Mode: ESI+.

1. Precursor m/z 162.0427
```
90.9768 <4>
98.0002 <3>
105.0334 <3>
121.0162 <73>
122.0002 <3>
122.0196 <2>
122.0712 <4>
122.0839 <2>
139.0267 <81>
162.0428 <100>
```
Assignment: Reads as calcium adduct ion (CaC2H10N4O2+). (p = 0.67). RT = 5.7 min

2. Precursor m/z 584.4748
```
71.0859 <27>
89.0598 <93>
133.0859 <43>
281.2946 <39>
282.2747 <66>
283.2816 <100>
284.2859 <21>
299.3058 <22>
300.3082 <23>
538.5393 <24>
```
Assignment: Composition C30H66NO9+; not identified further. This scan alone may not settle the call. Some main peaks are unassigned, so the spectrum may be mixed. RT = 5.7 min

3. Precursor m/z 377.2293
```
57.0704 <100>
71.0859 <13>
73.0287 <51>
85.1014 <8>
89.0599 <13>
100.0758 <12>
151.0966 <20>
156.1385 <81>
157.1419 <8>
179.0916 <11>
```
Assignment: Ranked ion formulas (unconfirmed): C17H33N2O7+, score 0.29. Small ions: 89.0599 C4H9O2+, 85.1014 C6H13+, 73.0287 C3H5O2+, 71.0859 C5H11+, 57.0704 C4H9+. RT = 5.7 min

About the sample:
MS platform: Q Exactive
Run type: blank
Dataset: ONR RatStudy
